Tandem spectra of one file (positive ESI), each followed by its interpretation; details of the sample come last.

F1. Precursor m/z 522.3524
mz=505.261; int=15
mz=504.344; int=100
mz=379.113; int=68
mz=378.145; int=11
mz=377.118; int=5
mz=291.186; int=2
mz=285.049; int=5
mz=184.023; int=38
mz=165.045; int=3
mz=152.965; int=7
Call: Best ion formula, uncertain: C26H53NO7P+. Retention 18.5 min.

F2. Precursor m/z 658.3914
mz=641.395; int=4
mz=624.036; int=4
mz=623.357; int=100; assignment=C37H51O8+
mz=543.299; int=3
mz=393.207; int=15
mz=375.194; int=5
mz=289.158; int=11; assignment=C21H21O+
Call: C37H56NO9+; most likely C37H52O9 as [M+NH4]+. No structure assigned. Class: Benzene and substituted derivatives. This scan alone may not settle the call. Estimated probability 0.86. Retention 18.6 min.

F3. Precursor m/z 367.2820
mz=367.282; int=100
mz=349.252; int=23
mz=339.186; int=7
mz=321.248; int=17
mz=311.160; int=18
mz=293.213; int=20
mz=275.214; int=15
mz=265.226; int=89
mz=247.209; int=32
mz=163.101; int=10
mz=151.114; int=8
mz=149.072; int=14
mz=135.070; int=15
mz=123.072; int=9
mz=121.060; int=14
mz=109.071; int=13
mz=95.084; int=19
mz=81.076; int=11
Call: Best ion formula, uncertain: C22H39O4+. This scan alone may not settle the call. Much of the strong signal is not assigned to this ion. Retention 18.7 min.

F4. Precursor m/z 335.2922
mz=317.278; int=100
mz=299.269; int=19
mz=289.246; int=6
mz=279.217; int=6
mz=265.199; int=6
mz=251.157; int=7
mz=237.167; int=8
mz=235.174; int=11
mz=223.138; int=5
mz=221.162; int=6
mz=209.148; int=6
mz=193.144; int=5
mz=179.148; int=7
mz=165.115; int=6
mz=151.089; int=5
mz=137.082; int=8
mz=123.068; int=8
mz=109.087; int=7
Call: Best ion formula, uncertain: C22H39O2+. This scan alone may not settle the call. Retention 18.9 min.

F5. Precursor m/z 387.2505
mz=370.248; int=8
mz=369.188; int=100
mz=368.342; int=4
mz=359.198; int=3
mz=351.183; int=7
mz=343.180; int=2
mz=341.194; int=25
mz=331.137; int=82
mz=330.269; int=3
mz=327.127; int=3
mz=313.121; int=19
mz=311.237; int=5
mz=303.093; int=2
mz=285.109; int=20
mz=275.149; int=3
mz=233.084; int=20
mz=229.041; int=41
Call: Best ion formula, uncertain: C24H35O4+. This scan alone may not settle the call. Much of the strong signal is not assigned to this ion. Retention 18.9 min.

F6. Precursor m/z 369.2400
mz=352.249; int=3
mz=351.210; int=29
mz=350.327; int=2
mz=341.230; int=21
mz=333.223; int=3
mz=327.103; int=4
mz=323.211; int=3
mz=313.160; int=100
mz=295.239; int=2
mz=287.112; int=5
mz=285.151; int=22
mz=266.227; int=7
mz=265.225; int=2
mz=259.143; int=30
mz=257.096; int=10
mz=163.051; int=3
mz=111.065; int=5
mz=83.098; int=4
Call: Best ion formula, uncertain: C24H33O3+. This scan alone may not settle the call. Much of the strong signal is not assigned to this ion. Retention 19.0 min.

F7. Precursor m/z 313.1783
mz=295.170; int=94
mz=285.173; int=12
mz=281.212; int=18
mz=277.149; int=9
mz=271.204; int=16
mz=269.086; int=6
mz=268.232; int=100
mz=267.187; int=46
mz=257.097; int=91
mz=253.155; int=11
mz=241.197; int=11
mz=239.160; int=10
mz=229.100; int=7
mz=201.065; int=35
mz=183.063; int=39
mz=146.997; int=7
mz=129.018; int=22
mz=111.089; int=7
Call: Precursor loses H2O to 295.170, C2H4O2 to 253.155. No confident formula. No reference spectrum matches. Retention 19.1 min.

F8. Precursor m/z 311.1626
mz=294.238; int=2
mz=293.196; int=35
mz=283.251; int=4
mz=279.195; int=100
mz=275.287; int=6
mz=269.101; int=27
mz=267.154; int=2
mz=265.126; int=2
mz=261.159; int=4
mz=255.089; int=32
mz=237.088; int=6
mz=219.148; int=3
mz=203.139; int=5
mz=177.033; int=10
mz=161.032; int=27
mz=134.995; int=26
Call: The ion is C20H23O3+. This scan alone may not settle the call. Much of the strong signal is not assigned to this ion. Retention 19.1 min.

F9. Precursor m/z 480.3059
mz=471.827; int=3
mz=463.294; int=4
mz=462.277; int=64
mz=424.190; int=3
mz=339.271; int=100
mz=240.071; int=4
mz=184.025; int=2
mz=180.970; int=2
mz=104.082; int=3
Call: Best ion formula, uncertain: C23H47NO7P+. This scan alone may not settle the call. Retention 19.1 min.

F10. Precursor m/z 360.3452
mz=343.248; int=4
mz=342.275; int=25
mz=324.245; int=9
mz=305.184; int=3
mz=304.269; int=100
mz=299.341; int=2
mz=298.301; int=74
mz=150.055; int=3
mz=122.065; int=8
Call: Best ion formula, uncertain: C21H46NO3+. This scan alone may not settle the call. Retention 19.2 min.

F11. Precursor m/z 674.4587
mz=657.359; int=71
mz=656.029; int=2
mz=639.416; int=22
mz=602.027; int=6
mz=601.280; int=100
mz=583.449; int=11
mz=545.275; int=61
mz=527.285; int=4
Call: Best ion formula, uncertain: C39H64NO8+. This scan alone may not settle the call. Much of the strong signal is not assigned to this ion. Retention 19.4 min.

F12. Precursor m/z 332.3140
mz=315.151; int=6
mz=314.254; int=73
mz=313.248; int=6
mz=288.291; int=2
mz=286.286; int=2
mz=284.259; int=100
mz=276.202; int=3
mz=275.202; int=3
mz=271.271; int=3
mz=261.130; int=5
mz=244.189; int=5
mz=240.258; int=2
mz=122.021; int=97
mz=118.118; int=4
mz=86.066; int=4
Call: Best ion formula, uncertain: C19H42NO3+. This scan alone may not settle the call. Retention 19.4 min.

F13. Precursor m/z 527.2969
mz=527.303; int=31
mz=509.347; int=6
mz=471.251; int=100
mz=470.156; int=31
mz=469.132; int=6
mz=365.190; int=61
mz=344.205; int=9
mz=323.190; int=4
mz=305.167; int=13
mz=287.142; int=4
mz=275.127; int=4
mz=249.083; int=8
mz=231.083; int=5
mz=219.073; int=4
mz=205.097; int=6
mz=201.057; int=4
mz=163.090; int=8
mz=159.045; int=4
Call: Best ion formula, uncertain: C31H43O7+. This scan alone may not settle the call. Retention 19.4 min.

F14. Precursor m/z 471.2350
mz=453.298; int=8
mz=452.366; int=5
mz=415.173; int=100; assignment=C23H27O7+
mz=414.080; int=7
mz=397.180; int=5
mz=365.197; int=9; assignment=C20H29O6+
mz=309.126; int=58
mz=305.169; int=13
mz=287.132; int=5
mz=249.057; int=16
mz=231.079; int=10; assignment=C17H11O+
mz=219.066; int=8; assignment=C12H11O4+
mz=213.042; int=4
mz=205.082; int=7
mz=201.056; int=7
mz=163.085; int=12
mz=159.030; int=10
mz=148.999; int=5
Call: C27H35O7+; most likely C27H34O7 as [M+H]+. No structure assigned. This scan alone may not settle the call. Estimated probability 0.71. Retention 19.4 min.
Possible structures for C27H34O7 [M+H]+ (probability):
  0.16 CC(C)(C)c1cc(CCC(=O)OCC2(COC(=O)CCc3ccc(O)cc3)COC2)ccc1O (in silico)
  0.84 not listed

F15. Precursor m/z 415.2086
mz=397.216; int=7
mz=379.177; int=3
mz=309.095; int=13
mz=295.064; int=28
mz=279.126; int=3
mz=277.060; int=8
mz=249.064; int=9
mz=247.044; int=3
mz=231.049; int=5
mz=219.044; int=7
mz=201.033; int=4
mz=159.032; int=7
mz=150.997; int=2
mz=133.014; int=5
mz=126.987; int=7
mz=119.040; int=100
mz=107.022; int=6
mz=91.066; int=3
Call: The ion is C24H31O6+. This scan alone may not settle the call. Much of the strong signal is not assigned to this ion. Retention 19.4 min.

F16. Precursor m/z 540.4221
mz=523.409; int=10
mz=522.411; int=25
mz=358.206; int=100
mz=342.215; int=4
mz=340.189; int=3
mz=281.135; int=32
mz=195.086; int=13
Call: Best ion formula, uncertain: C31H58NO6+. This scan alone may not settle the call. Retention 19.5 min.

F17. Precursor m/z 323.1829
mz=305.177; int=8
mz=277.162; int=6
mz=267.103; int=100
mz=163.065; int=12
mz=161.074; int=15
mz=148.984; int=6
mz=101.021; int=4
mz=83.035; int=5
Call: Best ion formula, uncertain: C18H27O5+. This scan alone may not settle the call. Much of the strong signal is not assigned to this ion. Retention 19.5 min.

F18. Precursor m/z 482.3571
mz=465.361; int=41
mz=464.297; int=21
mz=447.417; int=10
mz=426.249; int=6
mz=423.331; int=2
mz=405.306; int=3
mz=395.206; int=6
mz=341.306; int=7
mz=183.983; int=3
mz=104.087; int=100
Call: The ion is C24H53NO6P+. This scan alone may not settle the call. Much of the strong signal is not assigned to this ion. Retention 19.6 min.

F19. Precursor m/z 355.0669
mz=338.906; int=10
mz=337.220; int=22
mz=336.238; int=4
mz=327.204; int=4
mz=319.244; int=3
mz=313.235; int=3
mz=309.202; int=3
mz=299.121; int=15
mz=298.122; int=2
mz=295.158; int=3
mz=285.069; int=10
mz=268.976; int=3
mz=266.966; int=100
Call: Reads as inorganic or metal-containing ion. This scan alone may not settle the call. Estimated probability 0.73. Retention 19.6 min.

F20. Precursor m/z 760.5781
mz=743.470; int=14
mz=742.376; int=5
mz=606.646; int=2
mz=575.494; int=12; assignment=C37H67O4+
mz=569.268; int=3
mz=183.991; int=100
Call: Best ion formula, uncertain: C42H83NO8P+. Estimated probability 0.66. Retention 19.7 min.

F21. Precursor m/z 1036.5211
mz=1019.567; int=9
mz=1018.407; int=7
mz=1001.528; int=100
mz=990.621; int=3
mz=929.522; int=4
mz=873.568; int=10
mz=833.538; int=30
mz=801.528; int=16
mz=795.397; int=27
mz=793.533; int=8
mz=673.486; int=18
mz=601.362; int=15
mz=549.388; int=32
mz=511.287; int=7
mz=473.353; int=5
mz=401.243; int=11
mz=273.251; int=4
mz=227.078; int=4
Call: Best ion formula, uncertain: C49H82NO22+. This scan alone may not settle the call. Retention 19.7 min.

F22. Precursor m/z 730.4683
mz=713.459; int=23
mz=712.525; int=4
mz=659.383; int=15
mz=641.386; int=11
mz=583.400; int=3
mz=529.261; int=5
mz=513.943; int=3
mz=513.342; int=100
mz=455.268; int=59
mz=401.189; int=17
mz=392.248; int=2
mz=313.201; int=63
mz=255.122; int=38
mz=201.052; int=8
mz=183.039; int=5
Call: Candidate ion formulas, none certain: C38H68NO12+ 0.19. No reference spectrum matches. Retention 19.8 min.

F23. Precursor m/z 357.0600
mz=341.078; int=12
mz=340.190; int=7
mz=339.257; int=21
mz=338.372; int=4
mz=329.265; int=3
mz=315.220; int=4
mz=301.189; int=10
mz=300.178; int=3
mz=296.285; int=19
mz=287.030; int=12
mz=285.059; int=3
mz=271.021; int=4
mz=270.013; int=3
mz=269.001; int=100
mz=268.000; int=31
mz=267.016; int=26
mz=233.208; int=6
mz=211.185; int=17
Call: Reads as inorganic or metal-containing ion. This scan alone may not settle the call. Estimated probability 0.71. Retention 19.8 min.

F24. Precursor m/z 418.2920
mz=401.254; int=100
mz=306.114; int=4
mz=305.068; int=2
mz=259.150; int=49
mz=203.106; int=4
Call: Best ion formula, uncertain: C25H40NO4+. This scan alone may not settle the call. Retention 19.8 min.

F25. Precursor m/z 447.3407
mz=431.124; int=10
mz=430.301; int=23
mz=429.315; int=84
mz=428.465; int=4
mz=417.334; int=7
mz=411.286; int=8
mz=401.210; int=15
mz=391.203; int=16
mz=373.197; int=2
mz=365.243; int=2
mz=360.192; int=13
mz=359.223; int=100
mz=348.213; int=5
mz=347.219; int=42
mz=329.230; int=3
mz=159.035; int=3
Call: Best ion formula, uncertain: C26H48NaO4+. This scan alone may not settle the call. Much of the strong signal is not assigned to this ion. Retention 19.8 min.

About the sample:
Species: Homo sapiens
MS platform: LTQ Orbitrap Velos
Preparation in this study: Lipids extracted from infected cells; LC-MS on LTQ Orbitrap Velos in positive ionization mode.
Treatment: icSARS-CoV delta ORF6 mutant infection
Material: cells
Method: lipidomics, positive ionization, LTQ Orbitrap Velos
Time: 36 h post-infection
Dose: MOI 5
Strain: 2B4
Data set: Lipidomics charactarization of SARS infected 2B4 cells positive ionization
Tags: proteomics
MassIVE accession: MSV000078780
